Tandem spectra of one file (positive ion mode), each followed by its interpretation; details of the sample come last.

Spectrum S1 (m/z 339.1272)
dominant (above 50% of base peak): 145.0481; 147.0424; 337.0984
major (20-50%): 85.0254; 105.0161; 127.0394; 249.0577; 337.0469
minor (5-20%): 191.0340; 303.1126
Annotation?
Ion formula probably C13H23O10+. Eluted at 74 s.

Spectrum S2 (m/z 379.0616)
dominant (above 50% of base peak): 379.0608 [C15H16NaO10+ precursor]
major (20-50%): 147.0441 [C9H7O2+]; 220.1171; 233.0220
minor (5-20%): 148.0477; 169.0246 [C9H6NaO2+]; 184.0970; 377.1300
trace (below 5%): 234.0343; 377.0855
Which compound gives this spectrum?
Ion formula probably C15H16NaO10+. A better scan would help confirm this. Eluted at 74 s.
Structure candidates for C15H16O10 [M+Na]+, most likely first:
- Coumaroyl + C6H9O8, O=C(C=Cc1ccc(O)cc1)OC(C(=O)O)C(O)C(O)C(O)C(=O)O 0.15
- something else 0.85

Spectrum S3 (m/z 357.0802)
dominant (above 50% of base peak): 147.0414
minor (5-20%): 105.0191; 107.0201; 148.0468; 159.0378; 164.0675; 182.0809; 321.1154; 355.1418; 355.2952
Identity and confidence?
Composition C15H17O10+; not identified further. A better scan would help confirm this. Some main peaks are unassigned, so the spectrum may be mixed. Eluted at 76 s.

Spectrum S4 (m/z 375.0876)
dominant (above 50% of base peak): 375.0888 [C13H20NaO11+ precursor]
major (20-50%): 289.0516 [C9H14NaO9+ loss of C4H6O2]
minor (5-20%): 147.0420; 290.0545; 373.1117
trace (below 5%): 145.0452 [C4H10NaO4+]; 151.0361 [C6H8NaO3+]; 213.0738; 245.0612 [C8H14NaO7+ loss of C5H6O4]; 291.0656
Annotation?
Likely formula C13H20O11 ([M+Na]+, ion C13H20NaO11+). Eluted at 77 s.
Structure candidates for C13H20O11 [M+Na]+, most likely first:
- CC(C)(OC1OC(COC(=O)CC(=O)O)C(O)C(O)C1O)C(=O)O (in silico) 0.15
- something else 0.85

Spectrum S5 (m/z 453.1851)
dominant (above 50% of base peak): 453.1848 [C21H29N2O9+ precursor]
major (20-50%): 160.0734
minor (5-20%): 202.0831; 205.1344 [C12H17N2O+]
trace (below 5%): 161.0788; 177.0501 [C5H9N2O5+]; 203.0869; 364.1325; 408.1262 [C19H22NO9+ loss of C2H7N]; 409.1910
Which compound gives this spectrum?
Likely formula C21H28N2O9 ([M+H]+, ion C21H29N2O9+). A better scan would help confirm this. Eluted at 78 s.
Structure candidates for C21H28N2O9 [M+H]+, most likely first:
- CN(C)CCc1c[nH]c2ccc(OC3OC(COC(=O)CC(=O)O)C(O)C(O)C3O)cc12 (in silico) 0.10
- CN(C)CCc1c[nH]c2cccc(OC3OC(COC(=O)CC(=O)O)C(O)C(O)C3O)c12 (in silico) 0.05
- something else 0.85

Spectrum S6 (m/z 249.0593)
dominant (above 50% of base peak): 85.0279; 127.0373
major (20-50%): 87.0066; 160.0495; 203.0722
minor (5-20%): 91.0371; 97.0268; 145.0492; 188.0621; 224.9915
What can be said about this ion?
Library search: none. No formula scored well. Neutral losses: C6H10O5 to 87.0066. By mass alone: 91.0371 C3H7O3+, 87.0066 C3H3O3+. Eluted at 78 s.

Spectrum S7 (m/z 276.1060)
dominant (above 50% of base peak): 144.1013 [C7H14NO2+ loss of C4H4O5]; 276.1045 [C11H18NO7+ precursor]
major (20-50%): 177.0528 [C10H9O3+ loss of CH9NO4]; 190.1061 [C8H16NO4+ loss of C3H2O3]
minor (5-20%): 84.0795 [C5H10N+ loss of C6H8O7]; 102.0894 [C5H12NO+ loss of C6H6O6]; 145.0278 [C9H5O2+ loss of C2H13NO5]; 145.1055; 148.0941; 266.9973
Identity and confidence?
Composition C11H18NO7+; not identified further. A better scan would help confirm this. Eluted at 79 s.

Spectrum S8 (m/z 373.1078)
dominant (above 50% of base peak): 373.1078 [C14H22NaO10+ precursor]
major (20-50%): 147.0435 [C9H7O2+]; 163.0393 [C9H7O3+]; 329.1224 [C13H22NaO8+ loss of CO2]
minor (5-20%): 145.0301 [C9H5O2+]; 177.0559 [C10H9O3+ loss of C4H13NaO7]; 243.0495; 259.0916; 289.0466; 327.1530
Annotation?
Ion formula probably C14H22NaO10+. A better scan would help confirm this. Eluted at 79 s.

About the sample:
Organism or sample type: Citrus sinensis
Instrument: maXis 4G
Preparation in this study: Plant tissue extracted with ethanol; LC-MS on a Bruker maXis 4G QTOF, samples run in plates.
Material: Roots
Hlb disease rating: 3
Genotype: rootstock: Sour Orange
Strain: Parson Brown
Health: Sick
Dataset: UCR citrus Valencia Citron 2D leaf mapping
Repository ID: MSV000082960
